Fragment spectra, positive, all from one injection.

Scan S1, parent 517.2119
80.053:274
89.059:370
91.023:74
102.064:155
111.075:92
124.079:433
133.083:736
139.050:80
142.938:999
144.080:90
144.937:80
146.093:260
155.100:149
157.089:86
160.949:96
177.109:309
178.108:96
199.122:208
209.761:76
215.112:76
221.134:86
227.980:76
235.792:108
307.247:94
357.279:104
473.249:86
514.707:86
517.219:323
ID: Small ions: 89.059 C4H9O2+. No formula scored well. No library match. Observed at 264 s.

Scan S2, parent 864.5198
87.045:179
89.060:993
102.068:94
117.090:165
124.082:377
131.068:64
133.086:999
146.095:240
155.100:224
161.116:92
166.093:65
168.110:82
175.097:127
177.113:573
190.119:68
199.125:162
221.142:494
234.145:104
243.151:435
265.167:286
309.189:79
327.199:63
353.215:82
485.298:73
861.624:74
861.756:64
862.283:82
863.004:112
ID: Small ions: 89.060 C4H9O2+, 87.045 C4H7O2+. No formula scored well. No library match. Observed at 258 s.

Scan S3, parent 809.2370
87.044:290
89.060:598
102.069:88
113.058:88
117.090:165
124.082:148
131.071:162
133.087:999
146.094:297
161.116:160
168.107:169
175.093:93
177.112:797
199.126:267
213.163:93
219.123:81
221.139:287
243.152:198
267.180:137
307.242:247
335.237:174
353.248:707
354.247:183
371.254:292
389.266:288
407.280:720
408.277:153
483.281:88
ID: Small ions: 89.060 C4H9O2+, 87.044 C4H7O2+. No formula scored well. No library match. Observed at 256 s.

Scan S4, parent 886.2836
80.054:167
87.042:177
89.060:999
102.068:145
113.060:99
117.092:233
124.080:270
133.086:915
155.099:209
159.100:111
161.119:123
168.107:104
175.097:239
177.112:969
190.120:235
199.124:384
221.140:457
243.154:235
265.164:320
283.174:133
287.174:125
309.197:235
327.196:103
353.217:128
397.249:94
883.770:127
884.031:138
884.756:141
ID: Small ions: 117.092 C6H13O2+, 89.060 C4H9O2+. No formula scored well. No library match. Observed at 259 s.

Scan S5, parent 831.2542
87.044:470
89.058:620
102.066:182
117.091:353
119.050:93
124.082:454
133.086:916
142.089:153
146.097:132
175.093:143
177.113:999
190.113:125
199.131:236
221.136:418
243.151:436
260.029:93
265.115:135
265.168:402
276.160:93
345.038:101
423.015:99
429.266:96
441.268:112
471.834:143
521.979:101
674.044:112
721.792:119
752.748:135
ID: Small ions: 146.097 C10H12N+, 87.044 C4H7O2+. No formula scored well. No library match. Observed at 257 s.

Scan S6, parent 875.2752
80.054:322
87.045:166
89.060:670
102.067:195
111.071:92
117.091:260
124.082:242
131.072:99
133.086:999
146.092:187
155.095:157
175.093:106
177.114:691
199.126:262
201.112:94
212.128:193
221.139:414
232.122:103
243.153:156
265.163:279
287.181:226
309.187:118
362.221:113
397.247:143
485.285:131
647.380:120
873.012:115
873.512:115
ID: Small ions: 89.060 C4H9O2+, 87.045 C4H7O2+. No formula scored well. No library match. Observed at 258 s.

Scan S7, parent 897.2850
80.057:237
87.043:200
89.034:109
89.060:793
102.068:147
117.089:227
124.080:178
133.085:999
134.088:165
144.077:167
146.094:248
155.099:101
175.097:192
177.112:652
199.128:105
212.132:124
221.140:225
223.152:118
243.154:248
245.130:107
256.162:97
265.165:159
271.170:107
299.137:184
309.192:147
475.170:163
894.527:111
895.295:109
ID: Small ions: 89.060 C4H9O2+, 87.043 C4H7O2+. No formula scored well. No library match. Observed at 259 s.

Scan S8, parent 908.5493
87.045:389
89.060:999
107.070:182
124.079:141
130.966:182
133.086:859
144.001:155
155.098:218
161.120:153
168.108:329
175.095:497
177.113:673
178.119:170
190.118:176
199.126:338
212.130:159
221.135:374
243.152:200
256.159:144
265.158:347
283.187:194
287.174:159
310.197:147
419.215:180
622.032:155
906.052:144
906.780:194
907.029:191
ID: Small ions: 107.070 C4H11O3+, 89.060 C4H9O2+, 87.045 C4H7O2+. No formula scored well. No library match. Observed at 260 s.

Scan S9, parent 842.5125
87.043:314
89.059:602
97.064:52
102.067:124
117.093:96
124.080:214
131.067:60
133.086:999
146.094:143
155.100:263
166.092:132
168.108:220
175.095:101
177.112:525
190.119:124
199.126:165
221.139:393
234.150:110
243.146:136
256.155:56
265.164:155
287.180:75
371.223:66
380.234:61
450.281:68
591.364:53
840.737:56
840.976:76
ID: Small ions: 89.059 C4H9O2+, 87.043 C4H7O2+. No formula scored well. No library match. Observed at 257 s.

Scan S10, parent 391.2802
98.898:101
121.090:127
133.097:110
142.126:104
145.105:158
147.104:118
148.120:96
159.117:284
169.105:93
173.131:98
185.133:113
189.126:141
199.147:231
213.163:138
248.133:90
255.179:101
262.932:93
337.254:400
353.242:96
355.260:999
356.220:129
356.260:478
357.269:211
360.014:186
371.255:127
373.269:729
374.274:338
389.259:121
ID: Best ion formula, uncertain: C22H40NaO4+. A better scan would help confirm this. Observed at 266 s.

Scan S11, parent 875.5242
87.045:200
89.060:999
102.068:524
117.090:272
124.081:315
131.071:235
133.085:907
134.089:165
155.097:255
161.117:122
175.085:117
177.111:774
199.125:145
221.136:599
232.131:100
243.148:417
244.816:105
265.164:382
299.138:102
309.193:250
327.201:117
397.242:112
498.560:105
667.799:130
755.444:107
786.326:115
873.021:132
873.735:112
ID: Small ions: 89.060 C4H9O2+, 87.045 C4H7O2+. No formula scored well. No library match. Observed at 259 s.

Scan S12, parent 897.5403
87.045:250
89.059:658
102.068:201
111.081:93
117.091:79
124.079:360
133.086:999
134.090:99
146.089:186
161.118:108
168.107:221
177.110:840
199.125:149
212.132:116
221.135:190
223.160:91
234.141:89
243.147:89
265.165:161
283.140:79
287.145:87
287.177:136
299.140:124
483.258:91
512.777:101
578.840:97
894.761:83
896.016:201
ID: Small ions: 111.081 C7H11O+, 89.059 C4H9O2+, 87.045 C4H7O2+. No formula scored well. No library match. Observed at 260 s.

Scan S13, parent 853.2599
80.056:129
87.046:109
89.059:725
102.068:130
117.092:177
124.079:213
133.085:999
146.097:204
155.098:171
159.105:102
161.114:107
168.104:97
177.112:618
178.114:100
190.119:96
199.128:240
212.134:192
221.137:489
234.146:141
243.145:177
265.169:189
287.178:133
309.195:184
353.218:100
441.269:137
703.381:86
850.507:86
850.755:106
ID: Small ions: 146.097 C10H12N+, 117.092 C6H13O2+, 89.059 C4H9O2+. No formula scored well. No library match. Observed at 257 s.

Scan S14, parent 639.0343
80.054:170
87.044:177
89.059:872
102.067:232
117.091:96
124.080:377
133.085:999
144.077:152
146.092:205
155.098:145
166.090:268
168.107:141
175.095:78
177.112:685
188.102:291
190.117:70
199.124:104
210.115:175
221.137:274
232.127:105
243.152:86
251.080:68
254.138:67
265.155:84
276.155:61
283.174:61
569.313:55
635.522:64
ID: Small ions: 89.059 C4H9O2+, 87.044 C4H7O2+. No formula scored well. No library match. Observed at 261 s.

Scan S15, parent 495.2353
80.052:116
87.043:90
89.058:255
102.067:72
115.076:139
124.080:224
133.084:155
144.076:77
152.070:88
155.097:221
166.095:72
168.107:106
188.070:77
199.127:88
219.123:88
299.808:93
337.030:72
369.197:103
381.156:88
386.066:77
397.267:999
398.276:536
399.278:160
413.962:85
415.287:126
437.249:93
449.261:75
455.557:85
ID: Best ion formula, uncertain: C24H40NaO7S+. A better scan would help confirm this. Much of the strong signal is not assigned to this ion. Observed at 265 s.

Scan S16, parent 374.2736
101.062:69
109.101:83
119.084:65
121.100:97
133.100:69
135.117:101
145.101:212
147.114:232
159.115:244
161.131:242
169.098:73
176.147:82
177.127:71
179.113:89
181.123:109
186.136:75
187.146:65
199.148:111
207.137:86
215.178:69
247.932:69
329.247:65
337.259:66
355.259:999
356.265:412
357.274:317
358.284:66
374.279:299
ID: Small ions: 145.101 C11H13+, 135.117 C10H15+, 109.101 C8H13+. No formula scored well. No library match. Observed at 267 s.

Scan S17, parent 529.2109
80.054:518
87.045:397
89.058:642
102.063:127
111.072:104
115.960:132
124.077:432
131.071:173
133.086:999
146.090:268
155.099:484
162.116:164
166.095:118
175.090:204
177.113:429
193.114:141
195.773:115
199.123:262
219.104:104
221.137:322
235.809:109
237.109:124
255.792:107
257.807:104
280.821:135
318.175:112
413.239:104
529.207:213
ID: Small ions: 124.077 C7H10NO+, 87.045 C4H7O2+. No formula scored well. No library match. Observed at 265 s.

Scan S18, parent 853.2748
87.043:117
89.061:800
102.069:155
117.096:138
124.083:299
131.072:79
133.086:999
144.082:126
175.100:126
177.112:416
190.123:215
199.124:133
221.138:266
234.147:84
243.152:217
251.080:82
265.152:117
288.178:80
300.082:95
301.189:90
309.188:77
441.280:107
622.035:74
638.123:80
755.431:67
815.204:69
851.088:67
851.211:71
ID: Small ions: 89.061 C4H9O2+, 87.043 C4H7O2+. No formula scored well. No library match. Observed at 258 s.

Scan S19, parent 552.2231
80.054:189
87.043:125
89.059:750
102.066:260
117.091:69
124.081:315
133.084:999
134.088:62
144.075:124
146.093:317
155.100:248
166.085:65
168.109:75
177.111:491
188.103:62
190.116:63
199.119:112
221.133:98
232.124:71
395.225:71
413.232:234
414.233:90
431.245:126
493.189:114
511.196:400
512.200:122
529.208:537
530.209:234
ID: Small ions: 89.059 C4H9O2+, 87.043 C4H7O2+. No formula scored well. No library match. Observed at 263 s.

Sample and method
Organism or sample type: Homo sapiens
Mass spectrometer: impact
This injection: clinical group: healthy; method: C18 reverse phase, ESI positive, Maxis Impact HD; material: feces; time: day 2; extract: ethanol-water (9:1)
Project: Malawi Legume Study
MassIVE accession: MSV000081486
